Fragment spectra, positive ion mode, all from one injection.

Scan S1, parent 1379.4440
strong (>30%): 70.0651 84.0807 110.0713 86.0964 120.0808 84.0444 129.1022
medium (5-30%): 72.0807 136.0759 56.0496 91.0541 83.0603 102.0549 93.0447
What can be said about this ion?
Fragments with one fitting formula: 129.1022 C6H13N2O+, 110.0713 C5H8N3+, 102.0549 C4H8NO2+, 93.0447 C5H5N2+, 91.0541 C7H7+, 86.0964 C5H12N+, 84.0807 C5H10N+, 84.0444 C4H6NO+, 83.0603 C4H7N2+, 72.0807 C4H10N+, 70.0651 C4H8N+, 56.0496 C3H6N+. RT = 326 s

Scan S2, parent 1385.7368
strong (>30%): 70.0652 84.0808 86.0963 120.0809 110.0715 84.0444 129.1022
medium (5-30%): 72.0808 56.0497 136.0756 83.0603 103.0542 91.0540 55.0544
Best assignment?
Fragments with one fitting formula: 129.1022 C6H13N2O+, 110.0715 C5H8N3+, 103.0542 C8H7+, 91.0540 C7H7+, 86.0963 C5H12N+, 84.0808 C5H10N+, 84.0444 C4H6NO+, 83.0603 C4H7N2+, 72.0808 C4H10N+, 70.0652 C4H8N+, 56.0497 C3H6N+, 55.0544 C4H7+. RT = 327 s

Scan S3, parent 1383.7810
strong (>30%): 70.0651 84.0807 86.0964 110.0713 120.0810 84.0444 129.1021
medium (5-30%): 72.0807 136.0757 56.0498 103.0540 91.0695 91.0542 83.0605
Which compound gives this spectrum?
Fragments with one fitting formula: 129.1021 C6H13N2O+, 110.0713 C5H8N3+, 103.0540 C8H7+, 91.0542 C7H7+, 86.0964 C5H12N+, 84.0807 C5H10N+, 84.0444 C4H6NO+, 83.0605 C4H7N2+, 72.0807 C4H10N+, 70.0651 C4H8N+, 56.0498 C3H6N+. RT = 323 s

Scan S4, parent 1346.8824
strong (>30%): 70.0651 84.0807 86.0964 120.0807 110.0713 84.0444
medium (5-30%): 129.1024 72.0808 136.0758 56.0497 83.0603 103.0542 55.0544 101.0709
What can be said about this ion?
Fragments with one fitting formula: 129.1024 C6H13N2O+, 110.0713 C5H8N3+, 103.0542 C8H7+, 101.0709 C4H9N2O+, 86.0964 C5H12N+, 84.0807 C5H10N+, 84.0444 C4H6NO+, 83.0603 C4H7N2+, 72.0808 C4H10N+, 70.0651 C4H8N+, 56.0497 C3H6N+, 55.0544 C4H7+. RT = 334 s

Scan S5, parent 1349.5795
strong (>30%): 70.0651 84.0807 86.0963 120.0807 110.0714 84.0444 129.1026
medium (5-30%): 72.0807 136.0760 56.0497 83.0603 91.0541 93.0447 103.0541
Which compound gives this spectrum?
Fragments with one fitting formula: 129.1026 C6H13N2O+, 110.0714 C5H8N3+, 103.0541 C8H7+, 93.0447 C5H5N2+, 91.0541 C7H7+, 86.0963 C5H12N+, 84.0807 C5H10N+, 84.0444 C4H6NO+, 83.0603 C4H7N2+, 72.0807 C4H10N+, 70.0651 C4H8N+, 56.0497 C3H6N+. RT = 325 s

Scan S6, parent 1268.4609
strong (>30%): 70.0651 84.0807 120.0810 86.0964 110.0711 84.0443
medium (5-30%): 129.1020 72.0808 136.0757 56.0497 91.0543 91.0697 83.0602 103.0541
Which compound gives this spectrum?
Fragments with one fitting formula: 129.1020 C6H13N2O+, 110.0711 C5H8N3+, 103.0541 C8H7+, 91.0543 C7H7+, 86.0964 C5H12N+, 84.0807 C5H10N+, 84.0443 C4H6NO+, 83.0602 C4H7N2+, 72.0808 C4H10N+, 70.0651 C4H8N+, 56.0497 C3H6N+. RT = 335 s

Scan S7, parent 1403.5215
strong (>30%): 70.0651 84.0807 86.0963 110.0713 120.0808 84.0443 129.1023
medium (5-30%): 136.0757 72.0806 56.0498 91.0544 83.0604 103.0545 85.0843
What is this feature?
Fragments with one fitting formula: 129.1023 C6H13N2O+, 110.0713 C5H8N3+, 103.0545 C8H7+, 91.0544 C7H7+, 86.0963 C5H12N+, 84.0807 C5H10N+, 84.0443 C4H6NO+, 83.0604 C4H7N2+, 72.0806 C4H10N+, 70.0651 C4H8N+, 56.0498 C3H6N+. RT = 332 s

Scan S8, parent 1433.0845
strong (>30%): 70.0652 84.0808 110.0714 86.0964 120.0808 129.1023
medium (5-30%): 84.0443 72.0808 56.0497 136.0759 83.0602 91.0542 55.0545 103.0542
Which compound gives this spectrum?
Fragments with one fitting formula: 129.1023 C6H13N2O+, 110.0714 C5H8N3+, 103.0542 C8H7+, 91.0542 C7H7+, 86.0964 C5H12N+, 84.0808 C5H10N+, 84.0443 C4H6NO+, 83.0602 C4H7N2+, 72.0808 C4H10N+, 70.0652 C4H8N+, 56.0497 C3H6N+, 55.0545 C4H7+. RT = 327 s

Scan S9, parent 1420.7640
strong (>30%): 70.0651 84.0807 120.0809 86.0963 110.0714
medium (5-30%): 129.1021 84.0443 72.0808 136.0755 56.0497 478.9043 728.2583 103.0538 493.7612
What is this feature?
Fragments with one fitting formula: 129.1021 C6H13N2O+, 110.0714 C5H8N3+, 103.0538 C8H7+, 86.0963 C5H12N+, 84.0807 C5H10N+, 84.0443 C4H6NO+, 72.0808 C4H10N+, 70.0651 C4H8N+, 56.0497 C3H6N+. RT = 328 s

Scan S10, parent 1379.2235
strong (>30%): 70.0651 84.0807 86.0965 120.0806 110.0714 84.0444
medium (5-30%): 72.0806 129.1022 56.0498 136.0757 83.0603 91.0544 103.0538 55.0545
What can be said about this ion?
Fragments with one fitting formula: 129.1022 C6H13N2O+, 110.0714 C5H8N3+, 103.0538 C8H7+, 91.0544 C7H7+, 86.0965 C5H12N+, 84.0807 C5H10N+, 84.0444 C4H6NO+, 83.0603 C4H7N2+, 72.0806 C4H10N+, 70.0651 C4H8N+, 56.0498 C3H6N+, 55.0545 C4H7+. RT = 330 s

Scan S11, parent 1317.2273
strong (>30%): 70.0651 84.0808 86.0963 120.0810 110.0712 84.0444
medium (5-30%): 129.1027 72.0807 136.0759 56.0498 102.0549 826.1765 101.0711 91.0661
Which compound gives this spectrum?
Fragments with one fitting formula: 110.0712 C5H8N3+, 102.0549 C4H8NO2+, 101.0711 C4H9N2O+, 86.0963 C5H12N+, 84.0808 C5H10N+, 84.0444 C4H6NO+, 72.0807 C4H10N+, 70.0651 C4H8N+, 56.0498 C3H6N+. RT = 330 s

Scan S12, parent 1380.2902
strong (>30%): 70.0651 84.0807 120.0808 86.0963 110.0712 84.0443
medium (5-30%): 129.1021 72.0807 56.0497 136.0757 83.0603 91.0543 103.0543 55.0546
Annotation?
Fragments with one fitting formula: 129.1021 C6H13N2O+, 110.0712 C5H8N3+, 103.0543 C8H7+, 91.0543 C7H7+, 86.0963 C5H12N+, 84.0807 C5H10N+, 84.0443 C4H6NO+, 83.0603 C4H7N2+, 72.0807 C4H10N+, 70.0651 C4H8N+, 56.0497 C3H6N+, 55.0546 C4H7+. RT = 331 s

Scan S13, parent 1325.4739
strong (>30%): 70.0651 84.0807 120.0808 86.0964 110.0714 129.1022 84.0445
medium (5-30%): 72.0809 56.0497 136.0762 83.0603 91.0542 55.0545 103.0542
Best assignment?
Fragments with one fitting formula: 129.1022 C6H13N2O+, 110.0714 C5H8N3+, 103.0542 C8H7+, 91.0542 C7H7+, 86.0964 C5H12N+, 84.0807 C5H10N+, 84.0445 C4H6NO+, 83.0603 C4H7N2+, 72.0809 C4H10N+, 70.0651 C4H8N+, 56.0497 C3H6N+, 55.0545 C4H7+. RT = 326 s

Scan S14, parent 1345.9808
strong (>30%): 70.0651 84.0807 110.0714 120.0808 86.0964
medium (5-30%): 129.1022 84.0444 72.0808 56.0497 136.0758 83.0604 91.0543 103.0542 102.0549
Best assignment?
Fragments with one fitting formula: 129.1022 C6H13N2O+, 110.0714 C5H8N3+, 103.0542 C8H7+, 102.0549 C4H8NO2+, 91.0543 C7H7+, 86.0964 C5H12N+, 84.0807 C5H10N+, 84.0444 C4H6NO+, 83.0604 C4H7N2+, 72.0808 C4H10N+, 70.0651 C4H8N+, 56.0497 C3H6N+. RT = 326 s

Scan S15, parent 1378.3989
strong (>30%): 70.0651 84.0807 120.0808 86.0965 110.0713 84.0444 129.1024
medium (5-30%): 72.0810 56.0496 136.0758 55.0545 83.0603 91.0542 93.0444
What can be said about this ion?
Fragments with one fitting formula: 129.1024 C6H13N2O+, 110.0713 C5H8N3+, 93.0444 C5H5N2+, 91.0542 C7H7+, 86.0965 C5H12N+, 84.0807 C5H10N+, 84.0444 C4H6NO+, 83.0603 C4H7N2+, 72.0810 C4H10N+, 70.0651 C4H8N+, 56.0496 C3H6N+, 55.0545 C4H7+. RT = 324 s

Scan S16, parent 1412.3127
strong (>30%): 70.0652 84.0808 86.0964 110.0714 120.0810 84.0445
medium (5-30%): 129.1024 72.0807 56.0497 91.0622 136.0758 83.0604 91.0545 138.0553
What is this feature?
Fragments with one fitting formula: 138.0553 C7H8NO2+, 129.1024 C6H13N2O+, 110.0714 C5H8N3+, 91.0545 C7H7+, 86.0964 C5H12N+, 84.0808 C5H10N+, 84.0445 C4H6NO+, 83.0604 C4H7N2+, 72.0807 C4H10N+, 70.0652 C4H8N+, 56.0497 C3H6N+. RT = 334 s

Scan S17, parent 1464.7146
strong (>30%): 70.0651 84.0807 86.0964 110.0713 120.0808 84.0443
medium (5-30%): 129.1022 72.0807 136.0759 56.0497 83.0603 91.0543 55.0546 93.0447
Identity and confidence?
Fragments with one fitting formula: 129.1022 C6H13N2O+, 110.0713 C5H8N3+, 93.0447 C5H5N2+, 91.0543 C7H7+, 86.0964 C5H12N+, 84.0807 C5H10N+, 84.0443 C4H6NO+, 83.0603 C4H7N2+, 72.0807 C4H10N+, 70.0651 C4H8N+, 56.0497 C3H6N+, 55.0546 C4H7+. RT = 332 s

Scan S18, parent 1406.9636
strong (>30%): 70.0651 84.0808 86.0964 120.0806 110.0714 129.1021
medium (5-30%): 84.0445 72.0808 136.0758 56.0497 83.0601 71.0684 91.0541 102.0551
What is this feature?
Fragments with one fitting formula: 129.1021 C6H13N2O+, 110.0714 C5H8N3+, 102.0551 C4H8NO2+, 91.0541 C7H7+, 86.0964 C5H12N+, 84.0808 C5H10N+, 84.0445 C4H6NO+, 83.0601 C4H7N2+, 72.0808 C4H10N+, 70.0651 C4H8N+, 56.0497 C3H6N+. RT = 329 s

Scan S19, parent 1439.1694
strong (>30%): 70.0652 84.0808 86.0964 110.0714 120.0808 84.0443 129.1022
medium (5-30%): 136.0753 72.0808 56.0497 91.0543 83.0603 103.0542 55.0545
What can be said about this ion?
Fragments with one fitting formula: 129.1022 C6H13N2O+, 110.0714 C5H8N3+, 103.0542 C8H7+, 91.0543 C7H7+, 86.0964 C5H12N+, 84.0808 C5H10N+, 84.0443 C4H6NO+, 83.0603 C4H7N2+, 72.0808 C4H10N+, 70.0652 C4H8N+, 56.0497 C3H6N+, 55.0545 C4H7+. RT = 323 s

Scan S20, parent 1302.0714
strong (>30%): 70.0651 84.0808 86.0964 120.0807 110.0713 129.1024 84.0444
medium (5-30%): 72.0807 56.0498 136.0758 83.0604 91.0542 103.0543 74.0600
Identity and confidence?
Fragments with one fitting formula: 129.1024 C6H13N2O+, 110.0713 C5H8N3+, 103.0543 C8H7+, 91.0542 C7H7+, 86.0964 C5H12N+, 84.0808 C5H10N+, 84.0444 C4H6NO+, 83.0604 C4H7N2+, 74.0600 C3H8NO+, 72.0807 C4H10N+, 70.0651 C4H8N+, 56.0498 C3H6N+. RT = 325 s

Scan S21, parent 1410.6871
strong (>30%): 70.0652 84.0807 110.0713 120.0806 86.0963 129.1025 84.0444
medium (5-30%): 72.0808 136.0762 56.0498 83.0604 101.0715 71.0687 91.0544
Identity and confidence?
Fragments with one fitting formula: 129.1025 C6H13N2O+, 110.0713 C5H8N3+, 91.0544 C7H7+, 86.0963 C5H12N+, 84.0807 C5H10N+, 84.0444 C4H6NO+, 83.0604 C4H7N2+, 72.0808 C4H10N+, 70.0652 C4H8N+, 56.0498 C3H6N+. RT = 326 s

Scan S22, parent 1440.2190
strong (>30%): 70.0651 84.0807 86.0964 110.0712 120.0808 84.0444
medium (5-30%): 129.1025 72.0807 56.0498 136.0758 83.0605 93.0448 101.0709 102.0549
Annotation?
Fragments with one fitting formula: 129.1025 C6H13N2O+, 110.0712 C5H8N3+, 102.0549 C4H8NO2+, 101.0709 C4H9N2O+, 93.0448 C5H5N2+, 86.0964 C5H12N+, 84.0807 C5H10N+, 84.0444 C4H6NO+, 83.0605 C4H7N2+, 72.0807 C4H10N+, 70.0651 C4H8N+, 56.0498 C3H6N+. RT = 331 s

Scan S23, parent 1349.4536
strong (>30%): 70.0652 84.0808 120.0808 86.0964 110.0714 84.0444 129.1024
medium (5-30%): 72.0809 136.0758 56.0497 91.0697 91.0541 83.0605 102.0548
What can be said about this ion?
Fragments with one fitting formula: 129.1024 C6H13N2O+, 110.0714 C5H8N3+, 102.0548 C4H8NO2+, 91.0541 C7H7+, 86.0964 C5H12N+, 84.0808 C5H10N+, 84.0444 C4H6NO+, 83.0605 C4H7N2+, 72.0809 C4H10N+, 70.0652 C4H8N+, 56.0497 C3H6N+. RT = 323 s

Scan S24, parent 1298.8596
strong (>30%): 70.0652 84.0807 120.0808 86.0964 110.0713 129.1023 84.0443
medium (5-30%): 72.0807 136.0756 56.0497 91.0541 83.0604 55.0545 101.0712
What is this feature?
Fragments with one fitting formula: 129.1023 C6H13N2O+, 110.0713 C5H8N3+, 101.0712 C4H9N2O+, 91.0541 C7H7+, 86.0964 C5H12N+, 84.0807 C5H10N+, 84.0443 C4H6NO+, 83.0604 C4H7N2+, 72.0807 C4H10N+, 70.0652 C4H8N+, 56.0497 C3H6N+, 55.0545 C4H7+. RT = 325 s

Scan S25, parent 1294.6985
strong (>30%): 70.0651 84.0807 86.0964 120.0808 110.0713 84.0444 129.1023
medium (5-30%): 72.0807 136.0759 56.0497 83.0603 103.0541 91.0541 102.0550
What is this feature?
Fragments with one fitting formula: 129.1023 C6H13N2O+, 110.0713 C5H8N3+, 103.0541 C8H7+, 102.0550 C4H8NO2+, 91.0541 C7H7+, 86.0964 C5H12N+, 84.0807 C5H10N+, 84.0444 C4H6NO+, 83.0603 C4H7N2+, 72.0807 C4H10N+, 70.0651 C4H8N+, 56.0497 C3H6N+. RT = 322 s

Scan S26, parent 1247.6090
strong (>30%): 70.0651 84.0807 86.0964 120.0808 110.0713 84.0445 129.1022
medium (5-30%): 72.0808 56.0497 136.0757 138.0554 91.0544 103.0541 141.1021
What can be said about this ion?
Fragments with one fitting formula: 141.1021 C7H13N2O+, 129.1022 C6H13N2O+, 110.0713 C5H8N3+, 103.0541 C8H7+, 91.0544 C7H7+, 86.0964 C5H12N+, 84.0807 C5H10N+, 84.0445 C4H6NO+, 72.0808 C4H10N+, 70.0651 C4H8N+, 56.0497 C3H6N+. RT = 332 s

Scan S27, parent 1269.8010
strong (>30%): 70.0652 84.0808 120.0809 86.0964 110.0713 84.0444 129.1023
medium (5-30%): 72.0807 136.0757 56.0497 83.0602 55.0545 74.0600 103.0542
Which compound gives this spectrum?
Fragments with one fitting formula: 129.1023 C6H13N2O+, 110.0713 C5H8N3+, 103.0542 C8H7+, 86.0964 C5H12N+, 84.0808 C5H10N+, 84.0444 C4H6NO+, 83.0602 C4H7N2+, 74.0600 C3H8NO+, 72.0807 C4H10N+, 70.0652 C4H8N+, 56.0497 C3H6N+, 55.0545 C4H7+. RT = 323 s

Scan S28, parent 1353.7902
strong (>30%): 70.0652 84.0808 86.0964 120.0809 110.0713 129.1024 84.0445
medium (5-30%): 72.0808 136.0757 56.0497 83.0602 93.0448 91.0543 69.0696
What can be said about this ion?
Fragments with one fitting formula: 129.1024 C6H13N2O+, 110.0713 C5H8N3+, 93.0448 C5H5N2+, 91.0543 C7H7+, 86.0964 C5H12N+, 84.0808 C5H10N+, 84.0445 C4H6NO+, 83.0602 C4H7N2+, 72.0808 C4H10N+, 70.0652 C4H8N+, 69.0696 C5H9+, 56.0497 C3H6N+. RT = 329 s

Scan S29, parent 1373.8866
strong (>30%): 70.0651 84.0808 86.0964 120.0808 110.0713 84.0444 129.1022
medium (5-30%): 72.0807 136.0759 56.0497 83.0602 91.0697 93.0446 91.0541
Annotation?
Fragments with one fitting formula: 129.1022 C6H13N2O+, 110.0713 C5H8N3+, 93.0446 C5H5N2+, 91.0541 C7H7+, 86.0964 C5H12N+, 84.0808 C5H10N+, 84.0444 C4H6NO+, 83.0602 C4H7N2+, 72.0807 C4H10N+, 70.0651 C4H8N+, 56.0497 C3H6N+. RT = 333 s

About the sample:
Organism: Mus musculus
MS platform: Q Exactive
Preparation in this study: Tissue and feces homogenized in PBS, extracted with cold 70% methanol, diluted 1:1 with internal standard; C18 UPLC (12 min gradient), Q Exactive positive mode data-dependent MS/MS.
Material: blood serum
Extract: 70% methanol
Dataset: BAAT knockout mouse metabolome
Repository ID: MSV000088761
